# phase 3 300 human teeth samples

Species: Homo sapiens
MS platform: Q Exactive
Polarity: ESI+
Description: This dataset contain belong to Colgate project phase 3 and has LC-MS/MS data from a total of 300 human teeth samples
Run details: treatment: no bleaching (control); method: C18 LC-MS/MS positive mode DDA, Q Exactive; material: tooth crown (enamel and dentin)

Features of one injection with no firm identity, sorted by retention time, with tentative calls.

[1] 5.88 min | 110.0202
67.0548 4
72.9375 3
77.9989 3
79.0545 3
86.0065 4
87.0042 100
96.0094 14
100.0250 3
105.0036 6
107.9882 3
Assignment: Reads as magnesium adduct ion (MgC2H4N3O+). Confidence 0.92.

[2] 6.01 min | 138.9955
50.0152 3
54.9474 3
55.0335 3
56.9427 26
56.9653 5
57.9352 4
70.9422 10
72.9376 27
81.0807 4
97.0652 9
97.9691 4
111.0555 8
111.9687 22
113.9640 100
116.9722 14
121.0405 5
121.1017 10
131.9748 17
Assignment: Reads as inorganic or metal-containing ion. Confidence 0.80.

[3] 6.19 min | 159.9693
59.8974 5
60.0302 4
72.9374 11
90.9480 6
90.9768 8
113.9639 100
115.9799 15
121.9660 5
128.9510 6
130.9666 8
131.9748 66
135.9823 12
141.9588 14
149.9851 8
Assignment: Reads as inorganic or metal-containing ion. Confidence 0.80.

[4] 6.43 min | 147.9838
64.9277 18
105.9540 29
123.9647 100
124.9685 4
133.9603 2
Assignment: Reads as inorganic or metal-containing ion. Confidence 0.80.

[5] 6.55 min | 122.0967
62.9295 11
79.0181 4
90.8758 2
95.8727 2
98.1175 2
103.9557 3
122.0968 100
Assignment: Tentative composition C8H12N+. Possibly formed in the source.

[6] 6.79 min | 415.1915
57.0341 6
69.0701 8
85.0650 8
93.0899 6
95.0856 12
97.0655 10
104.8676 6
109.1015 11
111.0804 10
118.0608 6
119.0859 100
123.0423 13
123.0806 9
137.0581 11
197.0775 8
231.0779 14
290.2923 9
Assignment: Small ions: 123.0806 C8H11O+, 119.0859 C9H11+, 111.0804 C7H11O+, 109.1015 C8H13+, 97.0655 C6H9O+, 95.0856 C7H11+, 85.0650 C5H9O+, 69.0701 C5H9+, 57.0341 C3H5O+.

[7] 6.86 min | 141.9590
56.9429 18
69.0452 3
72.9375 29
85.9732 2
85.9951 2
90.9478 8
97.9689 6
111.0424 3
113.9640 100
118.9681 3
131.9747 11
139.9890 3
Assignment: Reads as inorganic or metal-containing ion. Confidence 0.80.

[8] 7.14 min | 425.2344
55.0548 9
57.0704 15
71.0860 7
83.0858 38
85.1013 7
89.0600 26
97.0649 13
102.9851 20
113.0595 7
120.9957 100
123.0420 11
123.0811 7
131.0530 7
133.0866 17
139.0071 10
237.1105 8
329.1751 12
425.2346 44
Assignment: Small ions: 133.0866 C6H13O3+, 123.0811 C8H11O+, 97.0649 C6H9O+, 89.0600 C4H9O2+, 85.1013 C6H13+, 83.0858 C6H11+, 71.0860 C5H11+, 57.0704 C4H9+, 55.0548 C4H7+. Often a marker: 133.0866 (polyethylene glycol unit), 89.0600 (polyethylene glycol unit); isomers are possible.
